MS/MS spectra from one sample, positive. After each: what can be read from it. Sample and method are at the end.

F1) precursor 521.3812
521.382[999] [precursor] 355.285[468] 377.266[300] [C21H38NaO4+] 327.253[209] [C19H35O4+] 349.236[156] [C19H34NaO4+] 127.112[131] [C8H15O+] 356.287[77] 378.271[74] 328.256[42] 350.240[42]
Interpretation: Best ion formula, uncertain: C29H54NaO6+. RT = 1341 s

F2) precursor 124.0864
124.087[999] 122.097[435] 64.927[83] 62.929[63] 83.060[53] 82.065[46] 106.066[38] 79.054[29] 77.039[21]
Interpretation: Best ion formula, uncertain: C6H10N3+. This spectrum alone may not be enough to confirm it. RT = 1350 s

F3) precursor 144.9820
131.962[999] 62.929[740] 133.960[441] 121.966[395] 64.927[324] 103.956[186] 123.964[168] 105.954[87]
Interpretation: Reads as inorganic or metal-containing ion. (p = 0.80). RT = 1358 s

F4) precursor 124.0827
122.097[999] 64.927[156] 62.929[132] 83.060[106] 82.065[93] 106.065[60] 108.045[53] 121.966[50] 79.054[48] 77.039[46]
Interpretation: Unassigned. RT = 1359 s

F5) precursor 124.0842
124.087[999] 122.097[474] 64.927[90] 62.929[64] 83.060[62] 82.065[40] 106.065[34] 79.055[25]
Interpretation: Unknown. RT = 1364 s

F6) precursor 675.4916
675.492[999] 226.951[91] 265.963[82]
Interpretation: Ion formula C37H68N2NaO7+; adduct and structure open. This scan alone may not settle the call. RT = 1367 s

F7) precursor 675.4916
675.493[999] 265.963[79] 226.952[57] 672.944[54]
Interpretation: Ion formula C37H68N2NaO7+; adduct and structure open. This scan alone may not settle the call. RT = 1369 s

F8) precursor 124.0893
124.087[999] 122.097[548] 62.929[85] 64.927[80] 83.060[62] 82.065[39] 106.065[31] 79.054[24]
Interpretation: No confident match or formula. RT = 1373 s

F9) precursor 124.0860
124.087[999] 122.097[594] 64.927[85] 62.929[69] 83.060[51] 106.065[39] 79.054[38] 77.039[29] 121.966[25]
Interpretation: Small ions: 83.060 C4H7N2+, 79.054 C6H7+. RT = 1378 s

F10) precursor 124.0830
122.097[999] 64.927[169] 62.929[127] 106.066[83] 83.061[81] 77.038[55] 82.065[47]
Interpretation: Unassigned. RT = 1384 s

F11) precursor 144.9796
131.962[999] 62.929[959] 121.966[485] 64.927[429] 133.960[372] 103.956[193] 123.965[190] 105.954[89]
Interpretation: Reads as inorganic or metal-containing ion. (p = 0.80). RT = 1385 s

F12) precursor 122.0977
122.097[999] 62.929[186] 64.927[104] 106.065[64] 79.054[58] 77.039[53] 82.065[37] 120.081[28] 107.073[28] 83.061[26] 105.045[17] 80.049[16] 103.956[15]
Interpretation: Likely formula C8H11N ([M+H]+, ion C8H12N+). RT = 1388 s

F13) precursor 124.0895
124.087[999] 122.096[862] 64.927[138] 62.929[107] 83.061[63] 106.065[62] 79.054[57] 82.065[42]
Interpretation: Small ions: 79.054 C6H7+. RT = 1394 s

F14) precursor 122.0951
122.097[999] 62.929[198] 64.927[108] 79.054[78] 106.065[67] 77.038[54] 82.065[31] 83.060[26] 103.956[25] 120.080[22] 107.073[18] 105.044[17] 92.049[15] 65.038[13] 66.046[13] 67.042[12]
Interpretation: Likely formula C8H11N ([M+H]+, ion C8H12N+). RT = 1396 s

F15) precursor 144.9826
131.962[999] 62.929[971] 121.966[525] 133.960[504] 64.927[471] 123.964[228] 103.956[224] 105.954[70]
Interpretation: Reads as inorganic or metal-containing ion. (p = 0.80). RT = 1399 s

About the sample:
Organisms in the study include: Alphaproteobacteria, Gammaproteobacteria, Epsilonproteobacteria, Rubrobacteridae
Instrument: maXis
Extract: acetone extract of biomass
Material: bacterial cells
Method: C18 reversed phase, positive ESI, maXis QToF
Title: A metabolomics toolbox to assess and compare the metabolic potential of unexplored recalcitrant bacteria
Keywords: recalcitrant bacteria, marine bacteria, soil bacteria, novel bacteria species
